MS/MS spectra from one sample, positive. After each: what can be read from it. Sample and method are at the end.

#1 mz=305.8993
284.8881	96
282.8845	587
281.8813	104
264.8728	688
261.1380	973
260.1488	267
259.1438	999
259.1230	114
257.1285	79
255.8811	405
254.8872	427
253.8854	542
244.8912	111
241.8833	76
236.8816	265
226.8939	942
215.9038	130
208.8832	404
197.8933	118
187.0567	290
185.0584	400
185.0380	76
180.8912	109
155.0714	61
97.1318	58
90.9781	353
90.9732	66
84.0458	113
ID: Likely inorganic or metal-containing ion. RT = 8.0 min

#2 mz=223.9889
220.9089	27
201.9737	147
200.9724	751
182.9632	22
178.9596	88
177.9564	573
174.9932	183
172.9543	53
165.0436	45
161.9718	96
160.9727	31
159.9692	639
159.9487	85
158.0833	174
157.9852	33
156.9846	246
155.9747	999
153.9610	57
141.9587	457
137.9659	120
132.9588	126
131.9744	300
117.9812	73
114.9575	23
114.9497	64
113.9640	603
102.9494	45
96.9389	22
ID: Likely inorganic or metal-containing ion. RT = 8.1 min

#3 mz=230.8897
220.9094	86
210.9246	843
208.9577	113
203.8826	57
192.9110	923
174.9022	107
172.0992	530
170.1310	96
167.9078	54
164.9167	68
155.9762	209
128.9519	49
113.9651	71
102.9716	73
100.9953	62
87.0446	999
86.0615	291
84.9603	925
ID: Likely inorganic or metal-containing ion. RT = 8.1 min

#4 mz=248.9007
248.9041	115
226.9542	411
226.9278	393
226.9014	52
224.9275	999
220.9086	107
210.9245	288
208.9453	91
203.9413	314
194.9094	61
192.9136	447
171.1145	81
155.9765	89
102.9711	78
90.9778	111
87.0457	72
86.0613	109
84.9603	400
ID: Likely inorganic or metal-containing ion. RT = 8.0 min

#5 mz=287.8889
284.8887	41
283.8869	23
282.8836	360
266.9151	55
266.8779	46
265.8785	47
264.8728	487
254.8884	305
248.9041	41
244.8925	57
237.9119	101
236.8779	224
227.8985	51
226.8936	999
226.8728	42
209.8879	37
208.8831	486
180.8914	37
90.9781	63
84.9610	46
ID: Likely inorganic or metal-containing ion. RT = 8.0 min

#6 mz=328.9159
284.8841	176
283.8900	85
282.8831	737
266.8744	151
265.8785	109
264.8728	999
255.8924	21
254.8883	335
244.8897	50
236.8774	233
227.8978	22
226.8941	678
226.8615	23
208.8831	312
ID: Likely inorganic or metal-containing ion. RT = 8.0 min

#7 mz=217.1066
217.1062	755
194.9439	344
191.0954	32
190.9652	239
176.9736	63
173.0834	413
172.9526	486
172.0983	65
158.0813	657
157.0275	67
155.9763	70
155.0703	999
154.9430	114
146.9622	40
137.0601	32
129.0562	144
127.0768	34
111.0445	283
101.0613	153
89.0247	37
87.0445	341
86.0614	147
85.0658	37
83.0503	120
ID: Fragments with one fitting formula: 111.0445 C6H7O2+, 87.0445 C4H7O2+. No confident formula. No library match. RT = 8.0 min

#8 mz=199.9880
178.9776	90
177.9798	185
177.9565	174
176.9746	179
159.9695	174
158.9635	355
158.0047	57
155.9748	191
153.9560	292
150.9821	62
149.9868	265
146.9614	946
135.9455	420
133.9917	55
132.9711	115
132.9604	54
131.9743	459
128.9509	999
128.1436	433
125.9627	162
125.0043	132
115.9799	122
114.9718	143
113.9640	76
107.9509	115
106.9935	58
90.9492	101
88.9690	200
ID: Likely inorganic or metal-containing ion. RT = 8.0 min

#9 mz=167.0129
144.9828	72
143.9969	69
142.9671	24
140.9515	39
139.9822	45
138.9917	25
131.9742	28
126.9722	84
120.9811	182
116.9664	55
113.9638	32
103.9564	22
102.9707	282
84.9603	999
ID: Likely inorganic or metal-containing ion. RT = 8.0 min

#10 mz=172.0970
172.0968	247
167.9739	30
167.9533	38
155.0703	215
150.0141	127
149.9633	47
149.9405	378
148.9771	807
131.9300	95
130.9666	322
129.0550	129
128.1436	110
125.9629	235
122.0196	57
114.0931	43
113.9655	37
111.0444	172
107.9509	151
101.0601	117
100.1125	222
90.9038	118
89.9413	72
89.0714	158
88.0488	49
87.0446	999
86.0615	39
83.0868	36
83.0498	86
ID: Likely formula C8H13NO3 ([M+H]+, ion C8H14NO3+). Some main peaks are unassigned, so the spectrum may be mixed. RT = 8.1 min

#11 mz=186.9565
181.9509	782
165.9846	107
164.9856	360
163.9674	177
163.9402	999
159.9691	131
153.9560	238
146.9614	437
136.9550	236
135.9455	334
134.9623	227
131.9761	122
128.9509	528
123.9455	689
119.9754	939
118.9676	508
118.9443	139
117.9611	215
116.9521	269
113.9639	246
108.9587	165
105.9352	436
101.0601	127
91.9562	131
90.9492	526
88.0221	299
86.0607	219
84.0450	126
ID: Likely inorganic or metal-containing ion. RT = 8.1 min

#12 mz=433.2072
433.2068	335	C20H33O10+ (precursor)
389.1872	77
220.9376	51
217.1069	114	C10H17O5+
173.0809	222	C8H13O4+
156.0758	84
155.0703	999	C8H11O3+
127.0766	27
111.0444	120	C6H7O2+
90.9781	26
83.0505	61
ID: Tentatively 1,4,7,14,17,20-hexaoxacyclohexacosane-8,13,21,26-tetrone, O=C1CCCCC(=O)OCCOCCOC(=O)CCCCC(=O)OCCOCCO1 (C20H32O10, [M+H]+). Likely class: Carboxylic acids and derivatives. RT = 8.0 min.
Ranked candidates for C20H32O10 [M+H]+: 1,4,7,14,17,20-hexaoxacyclohexacosane-8,13,21,26-tetrone, O=C1CCCCC(=O)OCCOCCOC(=O)CCCCC(=O)OCCOCCO1 (66%); not listed (34%)

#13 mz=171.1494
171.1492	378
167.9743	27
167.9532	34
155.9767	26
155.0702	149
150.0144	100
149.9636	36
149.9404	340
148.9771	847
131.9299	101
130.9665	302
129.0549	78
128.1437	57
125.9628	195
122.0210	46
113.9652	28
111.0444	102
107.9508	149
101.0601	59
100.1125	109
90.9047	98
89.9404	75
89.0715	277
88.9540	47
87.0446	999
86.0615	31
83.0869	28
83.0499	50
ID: Best ion formula, uncertain: C9H19N2O+. This spectrum alone may not be enough to confirm it. Some main peaks are unassigned, so the spectrum may be mixed. RT = 8.0 min

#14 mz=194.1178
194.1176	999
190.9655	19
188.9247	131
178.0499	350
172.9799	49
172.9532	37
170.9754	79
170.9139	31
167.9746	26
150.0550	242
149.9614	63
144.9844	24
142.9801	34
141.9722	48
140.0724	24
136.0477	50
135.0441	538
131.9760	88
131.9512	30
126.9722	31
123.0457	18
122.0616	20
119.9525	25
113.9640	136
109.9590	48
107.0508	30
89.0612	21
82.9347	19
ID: Composition C11H16NO2+; not identified further. RT = 8.1 min

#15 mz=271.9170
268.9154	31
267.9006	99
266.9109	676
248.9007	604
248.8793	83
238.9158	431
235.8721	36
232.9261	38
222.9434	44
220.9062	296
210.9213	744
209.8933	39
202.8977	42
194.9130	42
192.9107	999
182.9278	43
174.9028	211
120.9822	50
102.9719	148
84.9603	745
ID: Likely inorganic or metal-containing ion. RT = 8.1 min

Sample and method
Species: Zea mays
MS platform: Q-Exactive
Study design: Untargeted LC-MS/MS metabolomics of maize plants, with healthy and infected groups and a set of tissue-type samples. The design appears to compare healthy with infected plants.
Health: healthy
Method: Q-Exactive LC-MS/MS
Dataset: 3D-Maize I
